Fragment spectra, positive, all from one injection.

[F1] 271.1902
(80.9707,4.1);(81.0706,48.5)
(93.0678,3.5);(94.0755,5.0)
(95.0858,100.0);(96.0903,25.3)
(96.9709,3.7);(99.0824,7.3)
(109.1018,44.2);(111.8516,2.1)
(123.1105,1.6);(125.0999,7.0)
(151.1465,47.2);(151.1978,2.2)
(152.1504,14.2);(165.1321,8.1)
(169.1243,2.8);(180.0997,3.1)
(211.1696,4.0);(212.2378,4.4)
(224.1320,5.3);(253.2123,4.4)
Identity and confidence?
Best ion formula, uncertain: C15H27O4+. This scan alone may not settle the call. tR 227 s.
Peak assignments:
- 109.1018 = C8H13+
- 95.0858 = C7H11+
- 81.0706 = C6H9+

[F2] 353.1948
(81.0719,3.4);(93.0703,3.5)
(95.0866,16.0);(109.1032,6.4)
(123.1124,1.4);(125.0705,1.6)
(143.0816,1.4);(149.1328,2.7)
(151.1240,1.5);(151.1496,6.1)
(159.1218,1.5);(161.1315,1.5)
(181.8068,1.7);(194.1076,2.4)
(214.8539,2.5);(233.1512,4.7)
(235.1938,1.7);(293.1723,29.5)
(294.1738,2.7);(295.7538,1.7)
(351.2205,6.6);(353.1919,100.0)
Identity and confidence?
By mass alone: 151.1496 C11H19+, 149.1328 C11H17+, 95.0866 C7H11+, 93.0703 C7H9+. tR 227 s.

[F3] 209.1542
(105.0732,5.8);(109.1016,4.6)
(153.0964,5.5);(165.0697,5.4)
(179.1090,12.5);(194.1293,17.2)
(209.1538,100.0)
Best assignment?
Ion formula C13H21O2+; adduct and structure open. This scan alone may not settle the call. tR 226 s.

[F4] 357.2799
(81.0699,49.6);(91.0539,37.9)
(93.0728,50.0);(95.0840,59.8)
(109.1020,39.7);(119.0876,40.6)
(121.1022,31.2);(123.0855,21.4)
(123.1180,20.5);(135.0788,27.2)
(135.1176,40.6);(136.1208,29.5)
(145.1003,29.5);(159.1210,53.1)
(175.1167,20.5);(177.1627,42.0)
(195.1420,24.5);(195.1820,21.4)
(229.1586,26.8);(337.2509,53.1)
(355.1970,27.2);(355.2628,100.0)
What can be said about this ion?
Best ion formula, uncertain: C24H37O2+. tR 226 s.

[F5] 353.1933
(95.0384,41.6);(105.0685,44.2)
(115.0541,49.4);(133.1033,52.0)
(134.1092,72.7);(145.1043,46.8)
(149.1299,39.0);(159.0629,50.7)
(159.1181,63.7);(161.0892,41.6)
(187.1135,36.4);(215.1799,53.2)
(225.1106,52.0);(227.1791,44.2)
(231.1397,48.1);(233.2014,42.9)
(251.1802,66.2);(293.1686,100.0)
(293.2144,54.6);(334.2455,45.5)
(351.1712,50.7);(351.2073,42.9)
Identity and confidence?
By mass alone: 159.1181 C12H15+, 115.0541 C9H7+. tR 223 s.

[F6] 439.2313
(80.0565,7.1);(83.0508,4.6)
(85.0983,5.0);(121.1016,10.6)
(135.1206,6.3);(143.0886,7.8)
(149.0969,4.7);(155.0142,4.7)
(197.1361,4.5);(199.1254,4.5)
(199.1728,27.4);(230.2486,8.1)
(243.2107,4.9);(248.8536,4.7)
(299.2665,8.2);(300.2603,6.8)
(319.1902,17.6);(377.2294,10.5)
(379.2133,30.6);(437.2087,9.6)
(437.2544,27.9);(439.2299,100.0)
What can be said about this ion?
Best ion formula, uncertain: C21H36NaO8+. tR 226 s.

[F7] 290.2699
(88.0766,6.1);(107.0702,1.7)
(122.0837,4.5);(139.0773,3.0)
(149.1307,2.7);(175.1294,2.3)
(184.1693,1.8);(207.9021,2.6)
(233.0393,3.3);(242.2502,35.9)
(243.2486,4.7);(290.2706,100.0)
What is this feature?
Likely formula C16H35NO3 ([M+H]+, ion C16H36NO3+). This scan alone may not settle the call. tR 227 s.
Peak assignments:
- 290.2706 = C16H36NO3+ precursor
- 242.2502 = C15H32NO+ (CH4O2 lost)
- 107.0702 = C4H11O3+
- 88.0766 = C4H10NO+

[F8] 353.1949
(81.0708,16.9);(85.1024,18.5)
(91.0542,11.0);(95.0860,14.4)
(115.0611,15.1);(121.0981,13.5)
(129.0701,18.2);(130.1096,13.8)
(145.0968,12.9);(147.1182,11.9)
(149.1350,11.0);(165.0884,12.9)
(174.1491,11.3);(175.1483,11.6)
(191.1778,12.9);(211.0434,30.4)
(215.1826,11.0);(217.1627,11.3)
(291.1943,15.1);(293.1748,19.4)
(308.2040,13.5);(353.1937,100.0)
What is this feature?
Best ion formula, uncertain: C17H30NaO6+. This scan alone may not settle the call. tR 224 s.

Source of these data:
Organism: Homo sapiens
Mass spectrometer: maXis
Sample: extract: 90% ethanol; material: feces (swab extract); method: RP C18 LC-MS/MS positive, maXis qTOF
Dataset: AMG 500 antibiotics 09222016
Keywords: Fecal, American Gut, antibiotic
Accession: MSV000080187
